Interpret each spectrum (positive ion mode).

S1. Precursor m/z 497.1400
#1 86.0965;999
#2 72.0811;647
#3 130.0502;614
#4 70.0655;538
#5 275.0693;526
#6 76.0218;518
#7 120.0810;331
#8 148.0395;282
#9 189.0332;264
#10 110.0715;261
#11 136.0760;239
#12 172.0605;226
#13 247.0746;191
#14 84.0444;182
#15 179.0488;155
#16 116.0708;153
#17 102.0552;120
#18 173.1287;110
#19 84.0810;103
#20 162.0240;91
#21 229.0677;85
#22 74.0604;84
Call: Fragments with one fitting formula: 130.0502 C5H8NO3+, 120.0810 C8H10N+, 116.0708 C5H10NO2+, 102.0552 C4H8NO2+, 86.0965 C5H12N+, 84.0810 C5H10N+, 84.0444 C4H6NO+, 74.0604 C3H8NO+, 72.0811 C4H10N+, 70.0655 C4H8N+. Commonly read as 120.0810 (phenylalanine immonium), 86.0965 (leucine or isoleucine immonium), 84.0444 (glutamate or glutamine fragment), though other structures fit. Elutes at 2.3 min.

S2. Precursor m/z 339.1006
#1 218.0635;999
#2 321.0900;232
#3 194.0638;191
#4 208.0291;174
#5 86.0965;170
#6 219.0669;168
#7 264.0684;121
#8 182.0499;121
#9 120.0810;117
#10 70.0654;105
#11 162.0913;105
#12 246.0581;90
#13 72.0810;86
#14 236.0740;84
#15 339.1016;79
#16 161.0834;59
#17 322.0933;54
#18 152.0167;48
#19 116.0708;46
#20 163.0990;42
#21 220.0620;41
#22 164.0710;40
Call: Tentative formulas, best first: C15H19N2O5S+ (97% of fragment height). The first would be C15H18N2O5S as [M+H]+. Assuming C15H19N2O5S+: assigned ions: 321.0900 C15H17N2O4S+, 264.0684 C13H14NO3S+, 246.0581 C13H12NO2S+, 236.0740 C12H14NO2S+, 220.0620 C11H10NO4+, 218.0635 C12H12NOS+, 208.0291 C6H10NO5S+, 194.0638 C10H12NOS+, 164.0710 C9H10NO2+, 162.0913 C10H12NO+, 152.0167 C7H6NOS+, 120.0810 C8H10N+, 116.0708 C5H10NO2+, 86.0965 C5H12N+, 72.0810 C4H10N+, 70.0654 C4H8N+. Mass differences fit H2O to 321.0900, C2H5NO2 to 264.0684. Elutes at 2.5 min.

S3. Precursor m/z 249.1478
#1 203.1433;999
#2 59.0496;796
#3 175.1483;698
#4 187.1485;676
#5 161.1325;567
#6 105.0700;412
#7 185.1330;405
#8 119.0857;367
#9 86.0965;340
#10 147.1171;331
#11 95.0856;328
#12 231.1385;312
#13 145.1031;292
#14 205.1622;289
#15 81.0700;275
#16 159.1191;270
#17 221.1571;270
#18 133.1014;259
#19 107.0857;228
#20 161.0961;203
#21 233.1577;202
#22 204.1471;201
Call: Mass differences fit H2O to 231.1385, CH2O2 to 203.1433, CH2O2 + H2O to 185.1330, C2H2O3 to 175.1483. Fragments with one fitting formula: 161.1325 C12H17+, 147.1171 C11H15+, 133.1014 C10H13+, 119.0857 C9H11+, 107.0857 C8H11+, 105.0700 C8H9+, 95.0856 C7H11+, 86.0965 C5H12N+, 81.0700 C6H9+, 59.0496 C3H7O+. Commonly read as 86.0965 (leucine or isoleucine immonium), though other structures fit. Elutes at 2.5 min.

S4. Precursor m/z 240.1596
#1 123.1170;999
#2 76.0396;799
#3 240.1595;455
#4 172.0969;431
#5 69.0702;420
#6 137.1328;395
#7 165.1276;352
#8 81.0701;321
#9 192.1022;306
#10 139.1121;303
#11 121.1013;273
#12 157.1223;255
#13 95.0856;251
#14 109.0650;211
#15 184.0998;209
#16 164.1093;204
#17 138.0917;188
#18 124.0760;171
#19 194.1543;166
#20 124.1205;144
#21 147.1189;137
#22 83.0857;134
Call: Ion C13H22NO3+, likely [M+H]+ of C13H21NO3; structure open. Class: Carboxylic acids and derivatives. Estimated probability 0.72. Elutes at 2.6 min.
Fragment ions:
240.1595 = C13H22NO3+ (precursor)
194.1543 = C12H20NO+ loss of CH2O2
192.1022 = C11H14NO2+ loss of C2H8O
172.0969 = C8H14NO3+ loss of C5H8
165.1276 = C11H17O+ loss of C2H5NO2
157.1223 = C9H17O2+ loss of C4H5NO
139.1121 = C9H15O+
138.0917 = C8H12NO+
137.1328 = C10H17+
124.0760 = C7H10NO+
123.1170 = C9H15+
121.1013 = C9H13+
109.0650 = C7H9O+
95.0856 = C7H11+
83.0857 = C6H11+
81.0701 = C6H9+
76.0396 = C2H6NO2+
69.0702 = C5H9+
Chance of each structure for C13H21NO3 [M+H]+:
CC(C)=CCCC(C)=CCC(=O)NCC(=O)O (in silico): 0.10
C=C(C)C(CC=C(C)C)CC(=O)NCC(=O)O (in silico): 0.04
none of these: 0.86

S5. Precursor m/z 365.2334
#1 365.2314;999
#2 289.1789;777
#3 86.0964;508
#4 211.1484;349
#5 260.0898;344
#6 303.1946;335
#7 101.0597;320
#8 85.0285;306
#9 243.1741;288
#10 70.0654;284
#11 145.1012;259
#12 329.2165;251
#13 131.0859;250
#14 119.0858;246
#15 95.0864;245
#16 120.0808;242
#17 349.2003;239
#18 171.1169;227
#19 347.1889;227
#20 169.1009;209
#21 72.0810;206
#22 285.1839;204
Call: Fragments with one fitting formula: 171.1169 C13H15+, 145.1012 C11H13+, 131.0859 C10H11+, 120.0808 C8H10N+, 119.0858 C9H11+, 95.0864 C7H11+, 86.0964 C5H12N+, 85.0285 C4H5O2+, 72.0810 C4H10N+, 70.0654 C4H8N+. Commonly read as 120.0808 (phenylalanine immonium), 86.0964 (leucine or isoleucine immonium), 70.0654 (proline immonium), though other structures fit. Elutes at 2.8 min.

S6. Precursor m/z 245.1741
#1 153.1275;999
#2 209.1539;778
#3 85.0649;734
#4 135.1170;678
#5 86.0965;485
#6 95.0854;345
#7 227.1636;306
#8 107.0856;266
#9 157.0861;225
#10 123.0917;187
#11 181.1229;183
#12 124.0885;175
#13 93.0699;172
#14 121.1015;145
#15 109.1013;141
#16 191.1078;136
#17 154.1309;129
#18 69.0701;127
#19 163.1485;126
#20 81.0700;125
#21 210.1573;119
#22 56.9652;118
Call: Mass differences fit H2O to 227.1636, 2 H2O to 209.1539. Fragments with one fitting formula: 123.0917 C7H11N2+, 109.1013 C8H13+, 95.0854 C7H11+, 86.0965 C5H12N+, 81.0700 C6H9+, 69.0701 C5H9+. Commonly read as 86.0965 (leucine or isoleucine immonium), though other structures fit. Elutes at 3.0 min.

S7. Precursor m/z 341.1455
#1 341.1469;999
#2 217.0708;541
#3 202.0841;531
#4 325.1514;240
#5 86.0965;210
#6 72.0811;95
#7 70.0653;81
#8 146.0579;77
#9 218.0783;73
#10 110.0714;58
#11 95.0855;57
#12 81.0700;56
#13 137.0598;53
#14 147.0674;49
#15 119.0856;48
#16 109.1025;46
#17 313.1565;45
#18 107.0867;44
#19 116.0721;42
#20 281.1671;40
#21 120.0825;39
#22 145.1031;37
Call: Ion C17H22N2NaO4+, likely [M+Na]+ of C17H22N2O4; structure open. This ion alone may not settle the call. Estimated probability 0.76. Elutes at 3.1 min.
Fragment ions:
341.1469 = C17H22N2NaO4+ (precursor)
218.0783 = C10H13NNaO3+
202.0841 = C10H13NNaO2+
146.0579 = C7H9NNaO+
137.0598 = C8H9O2+
119.0856 = C9H11+
109.1025 = C8H13+
107.0867 = C8H11+
95.0855 = C7H11+
86.0965 = C5H12N+
81.0700 = C6H9+
72.0811 = C4H10N+
70.0653 = C4H8N+

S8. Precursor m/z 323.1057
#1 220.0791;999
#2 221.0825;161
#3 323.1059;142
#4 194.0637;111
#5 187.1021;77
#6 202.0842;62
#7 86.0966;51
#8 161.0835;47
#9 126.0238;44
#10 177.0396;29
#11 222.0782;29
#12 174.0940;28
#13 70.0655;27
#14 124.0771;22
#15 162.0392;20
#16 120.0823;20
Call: Mass differences fit C5H7NO3 to 194.0637. Fragments with one fitting formula: 86.0966 C5H12N+. Elutes at 3.1 min.

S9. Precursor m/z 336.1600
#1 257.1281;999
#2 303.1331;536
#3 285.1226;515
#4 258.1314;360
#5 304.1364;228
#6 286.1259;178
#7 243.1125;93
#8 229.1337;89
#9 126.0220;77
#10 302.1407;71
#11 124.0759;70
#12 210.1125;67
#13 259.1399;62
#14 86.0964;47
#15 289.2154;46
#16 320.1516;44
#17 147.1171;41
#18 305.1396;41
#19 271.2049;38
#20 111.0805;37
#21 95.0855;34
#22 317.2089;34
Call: Probably not a sample metabolite as such: calcium adduct ion, CaC17H28O4+. Estimated probability 0.55. Elutes at 3.1 min.

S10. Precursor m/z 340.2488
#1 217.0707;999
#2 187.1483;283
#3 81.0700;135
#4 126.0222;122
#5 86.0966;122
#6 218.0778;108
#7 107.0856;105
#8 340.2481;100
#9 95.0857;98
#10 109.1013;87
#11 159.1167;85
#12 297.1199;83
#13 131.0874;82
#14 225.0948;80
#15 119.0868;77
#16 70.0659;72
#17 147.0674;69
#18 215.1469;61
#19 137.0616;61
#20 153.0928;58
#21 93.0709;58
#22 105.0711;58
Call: Best ion formula, uncertain: C19H34NO4+. Much of the strong signal is not assigned to this ion. Elutes at 3.1 min.

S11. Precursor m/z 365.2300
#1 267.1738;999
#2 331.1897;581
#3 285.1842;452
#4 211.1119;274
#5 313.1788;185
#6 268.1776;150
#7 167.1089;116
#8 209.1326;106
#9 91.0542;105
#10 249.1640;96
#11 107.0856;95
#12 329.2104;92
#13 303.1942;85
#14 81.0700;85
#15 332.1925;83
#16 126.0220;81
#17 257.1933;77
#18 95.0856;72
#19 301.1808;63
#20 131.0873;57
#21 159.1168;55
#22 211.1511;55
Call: Best ion formula, uncertain: C21H33O5+. Estimated probability 0.70. Elutes at 3.4 min.
Fragment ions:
331.1897 = C20H27O4+ loss of CH6O
329.2104 = C21H29O3+ loss of 2 H2O
313.1788 = C20H25O3+ loss of CH8O2
303.1942 = C19H27O3+ loss of C2H6O2
301.1808 = C19H25O3+ loss of C2H8O2
285.1842 = C19H25O2+ loss of C2H8O3
267.1738 = C19H23O+ loss of C2H10O4
249.1640 = C19H21+
159.1168 = C12H15+
107.0856 = C8H11+
95.0856 = C7H11+
91.0542 = C7H7+
81.0700 = C6H9+
Chance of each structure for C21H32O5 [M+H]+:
3a,11b,21-Trihydroxy-20-oxo-5b-pregnan-18-al, CC12CCC(O)CC1CCC1C2C(O)CC2(C=O)C(C(=O)CO)CCC12: 0.07
Tetrahydrocortisone, CC12CCC(O)CC1CCC1C2C(=O)CC2(C)C1CCC2(O)C(=O)CO: 0.06
none of these: 0.87

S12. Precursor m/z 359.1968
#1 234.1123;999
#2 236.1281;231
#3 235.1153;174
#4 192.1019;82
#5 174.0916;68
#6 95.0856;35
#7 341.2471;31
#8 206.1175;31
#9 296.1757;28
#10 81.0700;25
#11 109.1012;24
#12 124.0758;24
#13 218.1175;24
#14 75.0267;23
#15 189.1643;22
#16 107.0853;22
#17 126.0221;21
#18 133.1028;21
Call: Tentative formulas, best first: C20H27N2O4+ (79% of fragment height). Elutes at 3.4 min.

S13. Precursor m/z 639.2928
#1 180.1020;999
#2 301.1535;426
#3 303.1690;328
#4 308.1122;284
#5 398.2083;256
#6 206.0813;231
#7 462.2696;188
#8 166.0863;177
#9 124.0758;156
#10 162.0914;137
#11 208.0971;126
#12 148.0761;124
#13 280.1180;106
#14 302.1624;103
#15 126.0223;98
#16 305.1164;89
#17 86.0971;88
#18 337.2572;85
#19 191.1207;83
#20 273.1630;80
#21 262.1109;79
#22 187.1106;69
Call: Fragments with one fitting formula: 86.0971 C5H12N+. Elutes at 3.8 min.

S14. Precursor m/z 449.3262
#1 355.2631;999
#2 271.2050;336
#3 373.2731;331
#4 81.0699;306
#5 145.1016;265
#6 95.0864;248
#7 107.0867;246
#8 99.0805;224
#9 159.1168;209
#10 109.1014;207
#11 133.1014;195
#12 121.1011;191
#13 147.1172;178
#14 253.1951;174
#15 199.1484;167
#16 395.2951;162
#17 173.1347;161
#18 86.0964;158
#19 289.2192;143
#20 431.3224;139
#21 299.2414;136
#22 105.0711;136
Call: Mass differences fit 3 H2O to 395.2951. Fragments with one fitting formula: 159.1168 C12H15+, 147.1172 C11H15+, 145.1016 C11H13+, 133.1014 C10H13+, 121.1011 C9H13+, 109.1014 C8H13+, 107.0867 C8H11+, 105.0711 C8H9+, 95.0864 C7H11+, 86.0964 C5H12N+, 81.0699 C6H9+. Commonly read as 86.0964 (leucine or isoleucine immonium), though other structures fit. Elutes at 3.8 min.

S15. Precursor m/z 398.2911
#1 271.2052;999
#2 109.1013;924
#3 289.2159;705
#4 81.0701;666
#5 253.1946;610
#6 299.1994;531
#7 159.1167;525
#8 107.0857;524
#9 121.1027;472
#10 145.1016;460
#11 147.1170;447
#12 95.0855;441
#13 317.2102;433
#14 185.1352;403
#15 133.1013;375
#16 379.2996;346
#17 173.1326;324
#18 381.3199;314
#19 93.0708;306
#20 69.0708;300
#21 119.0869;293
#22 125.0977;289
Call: Best ion formula, uncertain: C22H40NO5+. Estimated probability 0.59. Elutes at 3.8 min.
Fragment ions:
317.2102 = C20H29O3+ loss of C2H11NO2
299.1994 = C20H27O2+ loss of C2H13NO3
289.2159 = C19H29O2+
271.2052 = C19H27O+
253.1946 = C19H25+
173.1326 = C13H17+
159.1167 = C12H15+
147.1170 = C11H15+
145.1016 = C11H13+
133.1013 = C10H13+
119.0869 = C9H11+
109.1013 = C8H13+
107.0857 = C8H11+
95.0855 = C7H11+
93.0708 = C7H9+
81.0701 = C6H9+
69.0708 = C5H9+

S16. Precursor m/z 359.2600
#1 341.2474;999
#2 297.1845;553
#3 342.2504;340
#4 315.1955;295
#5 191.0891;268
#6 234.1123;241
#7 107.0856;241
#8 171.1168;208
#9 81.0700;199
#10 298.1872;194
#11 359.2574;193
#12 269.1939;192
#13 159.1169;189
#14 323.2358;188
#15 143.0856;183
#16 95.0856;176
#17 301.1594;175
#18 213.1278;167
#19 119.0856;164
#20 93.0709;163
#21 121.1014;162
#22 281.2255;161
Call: Best ion formula, uncertain: C23H35O3+. Estimated probability 0.80. Elutes at 4.0 min.
Fragment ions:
359.2574 = C23H35O3+ (precursor)
341.2474 = C23H33O2+ loss of H2O
323.2358 = C23H31O+ loss of 2 H2O
315.1955 = C20H27O3+ loss of C3H8
297.1845 = C20H25O2+ loss of C3H10O
281.2255 = C21H29+ loss of C2H6O3
213.1278 = C15H17O+
171.1168 = C13H15+
159.1169 = C12H15+
143.0856 = C11H11+
121.1014 = C9H13+
119.0856 = C9H11+
107.0856 = C8H11+
95.0856 = C7H11+
93.0709 = C7H9+
81.0700 = C6H9+

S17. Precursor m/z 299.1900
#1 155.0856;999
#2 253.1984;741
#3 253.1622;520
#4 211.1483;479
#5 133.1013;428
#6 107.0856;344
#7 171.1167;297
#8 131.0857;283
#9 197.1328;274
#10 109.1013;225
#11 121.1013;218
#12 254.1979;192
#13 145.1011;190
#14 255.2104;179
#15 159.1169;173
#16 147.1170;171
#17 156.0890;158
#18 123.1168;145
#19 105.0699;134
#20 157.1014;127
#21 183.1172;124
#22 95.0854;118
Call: Fragments with one fitting formula: 147.1170 C11H15+, 133.1013 C10H13+, 123.1168 C9H15+, 121.1013 C9H13+, 109.1013 C8H13+, 107.0856 C8H11+, 105.0699 C8H9+, 95.0854 C7H11+. Elutes at 4.1 min.

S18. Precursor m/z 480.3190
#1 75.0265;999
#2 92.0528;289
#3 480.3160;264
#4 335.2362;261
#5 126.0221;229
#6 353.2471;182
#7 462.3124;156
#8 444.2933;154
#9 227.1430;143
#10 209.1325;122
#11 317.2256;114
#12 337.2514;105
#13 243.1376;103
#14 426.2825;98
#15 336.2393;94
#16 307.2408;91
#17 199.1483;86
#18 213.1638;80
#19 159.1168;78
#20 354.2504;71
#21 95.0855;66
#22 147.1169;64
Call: Fragments with one fitting formula: 159.1168 C12H15+, 147.1169 C11H15+, 95.0855 C7H11+. Elutes at 4.2 min.

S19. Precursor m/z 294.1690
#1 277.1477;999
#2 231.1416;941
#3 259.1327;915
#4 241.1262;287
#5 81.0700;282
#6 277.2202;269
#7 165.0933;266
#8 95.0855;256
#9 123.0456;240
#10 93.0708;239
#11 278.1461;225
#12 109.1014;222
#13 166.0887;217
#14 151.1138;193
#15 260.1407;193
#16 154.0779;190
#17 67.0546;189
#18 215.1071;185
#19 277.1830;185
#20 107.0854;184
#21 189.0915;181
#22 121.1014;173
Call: Mass differences fit H2O + NH3 to 259.1327. Fragments with one fitting formula: 121.1014 C9H13+, 109.1014 C8H13+, 107.0854 C8H11+, 95.0855 C7H11+, 93.0708 C7H9+, 81.0700 C6H9+, 67.0546 C5H7+. Elutes at 4.5 min.

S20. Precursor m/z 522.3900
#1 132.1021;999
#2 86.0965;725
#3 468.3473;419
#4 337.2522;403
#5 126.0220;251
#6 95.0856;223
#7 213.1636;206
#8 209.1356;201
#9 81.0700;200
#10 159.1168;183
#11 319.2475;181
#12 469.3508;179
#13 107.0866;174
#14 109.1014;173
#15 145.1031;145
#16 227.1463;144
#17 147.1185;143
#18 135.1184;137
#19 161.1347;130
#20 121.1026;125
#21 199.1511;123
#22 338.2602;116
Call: Fragments with one fitting formula: 159.1168 C12H15+, 121.1026 C9H13+, 109.1014 C8H13+, 107.0866 C8H11+, 95.0856 C7H11+, 86.0965 C5H12N+, 81.0700 C6H9+. Elutes at 4.6 min.

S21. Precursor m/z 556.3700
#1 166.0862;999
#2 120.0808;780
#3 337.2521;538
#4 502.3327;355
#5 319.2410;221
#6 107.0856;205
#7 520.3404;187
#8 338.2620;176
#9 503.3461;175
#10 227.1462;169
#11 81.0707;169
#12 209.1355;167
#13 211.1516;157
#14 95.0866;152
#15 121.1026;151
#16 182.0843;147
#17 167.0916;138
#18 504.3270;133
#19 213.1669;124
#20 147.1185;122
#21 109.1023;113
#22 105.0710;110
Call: Best ion formula, uncertain: C27H50N5O7+. This spectrum alone may not be enough to confirm it. Estimated probability 0.57. Elutes at 4.7 min.
Fragment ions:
503.3461 = C24H47N4O7+ loss of C3H3N
337.2521 = C24H33O+
319.2410 = C24H31+
166.0862 = C9H12NO2+
120.0808 = C8H10N+
109.1023 = C8H13+
107.0856 = C8H11+
105.0710 = C8H9+
95.0866 = C7H11+
81.0707 = C6H9+

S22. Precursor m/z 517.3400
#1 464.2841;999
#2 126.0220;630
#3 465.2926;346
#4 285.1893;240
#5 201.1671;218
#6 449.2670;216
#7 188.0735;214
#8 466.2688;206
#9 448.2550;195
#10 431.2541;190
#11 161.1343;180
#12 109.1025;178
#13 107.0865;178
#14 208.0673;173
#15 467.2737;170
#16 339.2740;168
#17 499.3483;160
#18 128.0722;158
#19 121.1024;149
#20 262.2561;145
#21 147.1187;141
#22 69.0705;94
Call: Fragments with one fitting formula: 121.1024 C9H13+, 109.1025 C8H13+, 107.0865 C8H11+, 69.0705 C5H9+. Elutes at 4.8 min.

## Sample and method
Species: Mus musculus
MS platform: Q Exactive
Sample metadata: time: age 11 weeks; genotype: Ldlr knockout; method: RPLC positive mode Q Exactive; material: feces; treatment: air (control); health: healthy; medium: high-fat diet
Dataset: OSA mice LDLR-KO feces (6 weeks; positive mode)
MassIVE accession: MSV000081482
